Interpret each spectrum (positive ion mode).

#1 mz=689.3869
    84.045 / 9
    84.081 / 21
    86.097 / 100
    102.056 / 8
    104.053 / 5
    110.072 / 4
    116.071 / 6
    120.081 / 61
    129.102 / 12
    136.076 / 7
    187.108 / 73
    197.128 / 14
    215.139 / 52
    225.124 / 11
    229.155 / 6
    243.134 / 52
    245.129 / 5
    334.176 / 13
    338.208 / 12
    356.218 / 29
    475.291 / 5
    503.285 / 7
Fragments with one fitting formula: 120.081 C8H10N+, 116.071 C5H10NO2+, 102.056 C4H8NO2+, 86.097 C5H12N+, 84.081 C5H10N+, 84.045 C4H6NO+. Commonly read as 120.081 (phenylalanine immonium), 86.097 (leucine or isoleucine immonium), 84.081 (lysine or pipecolate immonium), though other structures fit. Retention 342 s.

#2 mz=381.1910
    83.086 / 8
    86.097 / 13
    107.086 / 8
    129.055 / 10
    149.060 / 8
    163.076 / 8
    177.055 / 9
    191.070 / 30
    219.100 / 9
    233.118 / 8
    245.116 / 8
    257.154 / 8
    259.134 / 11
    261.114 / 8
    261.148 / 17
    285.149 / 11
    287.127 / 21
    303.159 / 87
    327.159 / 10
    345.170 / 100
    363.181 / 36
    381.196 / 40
Mass differences fit H2O to 363.181, 2 H2O to 345.170, 3 H2O to 327.159. Fragments with one fitting formula: 129.055 C6H9O3+, 107.086 C8H11+, 86.097 C5H12N+, 83.086 C6H11+. Retention 352 s.

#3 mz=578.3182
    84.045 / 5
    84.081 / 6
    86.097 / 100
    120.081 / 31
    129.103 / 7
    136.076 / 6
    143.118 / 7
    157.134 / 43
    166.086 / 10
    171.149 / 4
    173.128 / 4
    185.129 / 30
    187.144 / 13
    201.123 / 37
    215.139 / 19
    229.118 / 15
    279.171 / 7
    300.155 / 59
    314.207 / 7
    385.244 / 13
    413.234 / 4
Ranked ion formulas (unconfirmed): C28H44N5O8+ (score 0.13, explains 100%). Fragments with one fitting formula: 157.134 C8H17N2O+, 143.118 C7H15N2O+, 136.076 C8H10NO+, 129.103 C6H13N2O+, 120.081 C8H10N+, 86.097 C5H12N+, 84.081 C5H10N+. Commonly read as 120.081 (phenylalanine immonium), 86.097 (leucine or isoleucine immonium), though other structures fit. Retention 340 s.

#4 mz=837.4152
    84.045 / 11 C4H6NO+
    84.081 / 9 C5H10N+
    86.097 / 39 C5H12N+
    102.055 / 5 C4H8NO2+
    120.081 / 90 C8H10N+
    129.102 / 9 C6H13N2O+
    136.076 / 8 C8H10NO+
    141.102 / 56 C7H13N2O+
    169.097 / 100 C8H13N2O2+
    187.108 / 5 C8H15N2O3+
    191.118 / 7 C11H15N2O+
    229.119 / 5 C10H17N2O4+
    249.124 / 8 C13H17N2O3+
    267.149 / 21 C17H19N2O+
    277.117 / 9 C10H13N8O2+
    294.145 / 5 C14H20N3O4+
    295.144 / 8 C18H19N2O2+
    316.166 / 32 C17H22N3O3+
    435.239 / 8
    463.233 / 5
    592.277 / 9
    837.414 / 11 C41H57N8O11+ (precursor)
C41H57N8O11+; most likely C41H56N8O11 as [M+H]+. No structure assigned. A better scan would help confirm this. Retention 352 s.

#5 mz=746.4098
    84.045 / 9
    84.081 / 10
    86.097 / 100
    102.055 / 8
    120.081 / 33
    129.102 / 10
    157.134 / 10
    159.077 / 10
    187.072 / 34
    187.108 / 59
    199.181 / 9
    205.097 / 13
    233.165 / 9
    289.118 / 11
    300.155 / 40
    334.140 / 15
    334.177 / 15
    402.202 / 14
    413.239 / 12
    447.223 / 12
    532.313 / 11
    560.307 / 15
Fragments with one fitting formula: 159.077 C6H11N2O3+, 157.134 C8H17N2O+, 129.102 C6H13N2O+, 120.081 C8H10N+, 102.055 C4H8NO2+, 86.097 C5H12N+, 84.081 C5H10N+, 84.045 C4H6NO+. Commonly read as 120.081 (phenylalanine immonium), 86.097 (leucine or isoleucine immonium), though other structures fit. Retention 338 s.

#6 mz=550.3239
    84.045 / 9 C4H6NO+
    84.081 / 9 C5H10N+
    86.097 / 100 C5H12N+
    101.072 / 7 C4H9N2O+
    120.081 / 44 C8H10N+
    129.102 / 9 C6H13N2O+
    143.118 / 25 C7H15N2O+
    157.134 / 10 C8H17N2O+
    166.086 / 21 C9H12NO2+
    171.113 / 14 C8H15N2O2+
    173.128 / 30 C8H17N2O2+
    187.144 / 61 C9H19N2O2+
    191.118 / 17 C11H15N2O+
    201.123 / 17 C9H17N2O3+
    215.139 / 23 C10H19N2O3+
    219.113 / 10 C12H15N2O2+
    254.150 / 9 C12H20N3O3+
    272.160 / 27 C12H22N3O4+
    288.134 / 21 C15H18N3O3+
    306.145 / 9 C15H20N3O4+
    357.250 / 9 C17H33N4O4+
    437.272 / 8
[M+H]+ of C27H43N5O7; a weak lead is CC(C)CC(N)C(=O)NC(CC(C)C)C(=O)NC(C)C(=O)NC(Cc1ccccc1)C(=O)NC(CO)C(=O)O or something close to it. Retention 341 s.

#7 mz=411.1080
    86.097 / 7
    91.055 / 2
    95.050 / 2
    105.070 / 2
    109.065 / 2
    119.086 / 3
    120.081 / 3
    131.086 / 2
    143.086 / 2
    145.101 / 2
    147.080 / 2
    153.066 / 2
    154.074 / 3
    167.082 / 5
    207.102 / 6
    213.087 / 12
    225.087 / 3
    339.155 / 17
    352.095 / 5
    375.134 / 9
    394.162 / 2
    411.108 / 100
Fragments with one fitting formula: 167.082 C8H11N2O2+, 153.066 C7H9N2O2+, 145.101 C11H13+, 143.086 C11H11+, 131.086 C10H11+, 120.081 C8H10N+, 119.086 C9H11+, 109.065 C7H9O+, 105.070 C8H9+, 95.050 C6H7O+, 91.055 C7H7+, 86.097 C5H12N+. Commonly read as 120.081 (phenylalanine immonium), 86.097 (leucine or isoleucine immonium), though other structures fit. Retention 351 s.

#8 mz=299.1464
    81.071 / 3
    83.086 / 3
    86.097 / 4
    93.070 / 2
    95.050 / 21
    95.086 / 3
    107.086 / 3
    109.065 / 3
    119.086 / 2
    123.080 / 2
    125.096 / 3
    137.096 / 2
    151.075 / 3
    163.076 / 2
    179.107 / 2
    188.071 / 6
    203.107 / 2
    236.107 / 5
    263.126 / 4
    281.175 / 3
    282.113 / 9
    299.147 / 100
Mass differences fit 2 H2O to 263.126. Fragments with one fitting formula: 137.096 C9H13O+, 125.096 C8H13O+, 123.080 C8H11O+, 119.086 C9H11+, 109.065 C7H9O+, 107.086 C8H11+, 95.086 C7H11+, 95.050 C6H7O+, 93.070 C7H9+, 86.097 C5H12N+, 83.086 C6H11+, 81.071 C6H9+. Commonly read as 86.097 (leucine or isoleucine immonium), though other structures fit. Retention 349 s.

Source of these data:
Study organism: Lingulodinium
Acquired on: Q Exactive
This injection: method: positive mode; material: seawater dissolved organic matter (PPL extracted); setting: coastal pier, red tide bloom
Title: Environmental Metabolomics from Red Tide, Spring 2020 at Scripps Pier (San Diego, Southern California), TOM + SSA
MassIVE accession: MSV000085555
